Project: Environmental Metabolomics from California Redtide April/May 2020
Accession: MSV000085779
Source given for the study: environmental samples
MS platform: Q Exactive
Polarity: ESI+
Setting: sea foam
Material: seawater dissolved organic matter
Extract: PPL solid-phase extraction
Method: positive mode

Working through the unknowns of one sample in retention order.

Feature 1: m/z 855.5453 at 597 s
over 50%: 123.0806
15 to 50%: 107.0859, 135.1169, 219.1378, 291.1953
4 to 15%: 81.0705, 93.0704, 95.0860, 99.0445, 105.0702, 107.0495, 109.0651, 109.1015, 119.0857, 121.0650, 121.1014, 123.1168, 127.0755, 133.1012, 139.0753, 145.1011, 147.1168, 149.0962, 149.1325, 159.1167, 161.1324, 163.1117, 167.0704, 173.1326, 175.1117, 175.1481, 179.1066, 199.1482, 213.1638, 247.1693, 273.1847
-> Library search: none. No formula scored well. Low-mass fragments fit 173.1326 C13H17+, 163.1117 C11H15O+, 161.1324 C12H17+, 159.1167 C12H15+, 149.1325 C11H17+, 149.0962 C10H13O+, 147.1168 C11H15+, 135.1169 C10H15+, 127.0755 C7H11O2+, 123.1168 C9H15+, 121.0650 C8H9O+, 119.0857 C9H11+, 109.1015 C8H13+, 109.0651 C7H9O+, 107.0859 C8H11+, 107.0495 C7H7O+, 105.0702 C8H9+, 99.0445 C5H7O2+, 95.0860 C7H11+, 93.0704 C7H9+, 81.0705 C6H9+.

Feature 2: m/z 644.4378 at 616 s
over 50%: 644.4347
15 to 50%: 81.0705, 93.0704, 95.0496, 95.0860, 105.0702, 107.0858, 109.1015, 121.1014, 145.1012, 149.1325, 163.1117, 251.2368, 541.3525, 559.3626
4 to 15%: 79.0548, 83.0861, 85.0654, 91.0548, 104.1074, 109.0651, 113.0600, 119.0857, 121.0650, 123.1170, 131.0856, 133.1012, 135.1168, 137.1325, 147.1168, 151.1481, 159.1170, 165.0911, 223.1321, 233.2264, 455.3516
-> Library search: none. Candidate ion formulas, none certain: C34H62NO10+ (score 0.18, explains 100%). Low-mass fragments fit 163.1117 C11H15O+, 159.1170 C12H15+, 151.1481 C11H19+, 149.1325 C11H17+, 147.1168 C11H15+, 137.1325 C10H17+, 135.1168 C10H15+, 123.1170 C9H15+, 121.0650 C8H9O+, 119.0857 C9H11+, 113.0600 C6H9O2+, 109.1015 C8H13+, 109.0651 C7H9O+, 107.0858 C8H11+, 105.0702 C8H9+, 104.1074 C5H14NO+, 95.0860 C7H11+, 95.0496 C6H7O+, 93.0704 C7H9+, 91.0548 C7H7+, 85.0654 C5H9O+, 83.0861 C6H11+, 81.0705 C6H9+, 79.0548 C6H7+. Commonly read as 104.1074 (choline), 91.0548 (benzyl or tropylium), though other structures fit.

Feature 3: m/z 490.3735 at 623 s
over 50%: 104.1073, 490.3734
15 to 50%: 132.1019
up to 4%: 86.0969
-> Likely LDGCC 16:0, CCCCCCCCCCCCCCCC(=O)OCC(O)COC(OCC[N+](C)(C)C)C(=O)[O-] or a close isomer (C26H51NO7, [M+H]+). Confidence 0.84.
Peak assignments: 490.3734 = C26H52NO7+ precursor; 132.1019 = C6H14NO2+; 104.1073 = C5H14NO+
Possible structures for C26H51NO7 [M+H]+ (probability): 0.84 LDGCC 16:0, CCCCCCCCCCCCCCCC(=O)OCC(O)COC(OCC[N+](C)(C)C)C(=O)[O-]; 0.16 other

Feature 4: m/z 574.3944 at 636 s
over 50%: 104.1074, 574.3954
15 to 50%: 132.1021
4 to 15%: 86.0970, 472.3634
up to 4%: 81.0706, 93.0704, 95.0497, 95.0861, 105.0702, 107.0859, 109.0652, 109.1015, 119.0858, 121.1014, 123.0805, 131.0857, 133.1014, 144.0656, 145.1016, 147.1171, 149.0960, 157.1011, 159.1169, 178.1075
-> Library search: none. Candidate ion formulas, none certain: C30H56NO9+ (score 0.76, explains 96%). Low-mass fragments fit 132.1021 C6H14NO2+, 104.1074 C5H14NO+, 86.0970 C5H12N+. Commonly read as 104.1074 (choline), though other structures fit.

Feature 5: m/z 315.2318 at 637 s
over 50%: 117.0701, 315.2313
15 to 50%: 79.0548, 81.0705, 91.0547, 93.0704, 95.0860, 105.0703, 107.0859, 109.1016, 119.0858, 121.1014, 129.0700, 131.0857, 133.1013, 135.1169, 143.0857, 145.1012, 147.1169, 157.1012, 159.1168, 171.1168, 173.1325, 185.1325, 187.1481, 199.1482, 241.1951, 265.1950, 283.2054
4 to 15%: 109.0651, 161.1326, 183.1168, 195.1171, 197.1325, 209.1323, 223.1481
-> Tentatively the lipid FA 20:5;O methyl ester (C21H32O3, [M+H-H2O]+). Confidence 0.84.
Peak assignments: 315.2313 = C21H31O2+ precursor; 283.2054 = C20H27O+ (CH4O lost); 265.1950 = C20H25+ (CH6O2 lost); 241.1951 = C18H25+ (C3H6O2 lost); 199.1482 = C15H19+ (C6H12O2 lost); 197.1325 = C15H17+ (C6H14O2 lost); 187.1481 = C14H19+ (C7H12O2 lost); 185.1325 = C14H17+ (C7H14O2 lost); 183.1168 = C14H15+ (C7H16O2 lost); 173.1325 = C13H17+ (C8H14O2 lost); 171.1168 = C13H15+ (C8H16O2 lost); 161.1326 = C12H17+ (C9H14O2 lost); 159.1168 = C12H15+ (C9H16O2 lost); 157.1012 = C12H13+ (C9H18O2 lost); 147.1169 = C11H15+ (C10H16O2 lost); 143.0857 = C11H11+ (C10H20O2 lost); 135.1169 = C10H15+ (C11H16O2 lost); 129.0700 = C10H9+ (C11H22O2 lost); 119.0858 = C9H11+ (C12H20O2 lost); 117.0701 = C9H9+ (C12H22O2 lost); 109.1016 = C8H13+; 109.0651 = C7H9O+; 107.0859 = C8H11+; 105.0703 = C8H9+; 95.0860 = C7H11+; 93.0704 = C7H9+; 91.0547 = C7H7+; 81.0705 = C6H9+; 79.0548 = C6H7+

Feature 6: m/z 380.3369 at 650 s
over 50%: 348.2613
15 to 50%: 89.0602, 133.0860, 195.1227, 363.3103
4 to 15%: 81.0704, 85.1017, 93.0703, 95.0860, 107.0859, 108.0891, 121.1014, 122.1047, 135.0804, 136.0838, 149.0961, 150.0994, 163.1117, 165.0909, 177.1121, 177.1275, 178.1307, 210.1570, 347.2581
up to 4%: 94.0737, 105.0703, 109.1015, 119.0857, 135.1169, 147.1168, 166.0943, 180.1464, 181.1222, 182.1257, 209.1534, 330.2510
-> The ion is C20H46NO5+.

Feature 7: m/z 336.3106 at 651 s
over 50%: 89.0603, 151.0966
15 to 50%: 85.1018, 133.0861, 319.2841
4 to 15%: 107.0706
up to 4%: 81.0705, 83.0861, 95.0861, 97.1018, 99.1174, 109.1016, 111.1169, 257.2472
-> Likely Triethylene Glycol Monododecyl Ether, CCCCCCCCCCCCOCCOCCOCCO or a close isomer (C18H38O4, [M+NH4]+). Likely class: Organooxygen compounds. Confidence 0.72.
Peak assignments: 319.2841 = C18H39O4+ (NH3 lost); 151.0966 = C6H15O4+ (C12H27N lost); 107.0706 = C4H11O3+; 85.1018 = C6H13+
Possible structures for C18H38O4 [M+NH4]+ (probability): 0.72 Triethylene Glycol Monododecyl Ether, CCCCCCCCCCCCOCCOCCOCCO; 0.06 2-[2-[2-(10-methylundecoxy)ethoxy]ethoxy]ethanol, CC(C)CCCCCCCCCOCCOCCOCCO; 0.05 2-[2-[2-(3-methylundecoxy)ethoxy]ethoxy]ethanol, CCCCCCCCC(C)CCOCCOCCOCCO; 0.04 2-[2-[2-(9-methylundecoxy)ethoxy]ethoxy]ethanol, CCC(C)CCCCCCCCOCCOCCOCCO; 0.03 2-[2-[2-(5-methylundecoxy)ethoxy]ethoxy]ethanol, CCCCCCC(C)CCCCOCCOCCOCCO; 0.10 other

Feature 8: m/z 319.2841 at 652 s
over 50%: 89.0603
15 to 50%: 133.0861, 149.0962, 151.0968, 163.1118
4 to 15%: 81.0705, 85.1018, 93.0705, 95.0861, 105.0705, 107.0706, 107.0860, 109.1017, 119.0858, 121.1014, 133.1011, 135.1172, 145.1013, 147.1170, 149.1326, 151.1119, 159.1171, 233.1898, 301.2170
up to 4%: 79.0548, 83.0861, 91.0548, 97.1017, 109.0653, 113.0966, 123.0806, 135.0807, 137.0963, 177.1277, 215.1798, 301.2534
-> Ion C18H39O4+, likely [M+H]+ of C18H38O4; structure open. This scan alone may not settle the call. Confidence 0.75.
Peak assignments: 151.1119 = C10H15O+ (C8H24O3 lost); 151.0968 = C6H15O4+ (C12H24 lost); 149.1326 = C11H17+ (C7H22O4 lost); 147.1170 = C11H15+ (C7H24O4 lost); 135.1172 = C10H15+ (C8H24O4 lost); 119.0858 = C9H11+; 109.1017 = C8H13+; 107.0860 = C8H11+; 107.0706 = C4H11O3+; 105.0705 = C8H9+; 95.0861 = C7H11+; 93.0705 = C7H9+; 85.1018 = C6H13+; 81.0705 = C6H9+
Possible structures for C18H38O4 [M+H]+ (probability): 0.13 Triethylene Glycol Monododecyl Ether, CCCCCCCCCCCCOCCOCCOCCO; 0.87 other
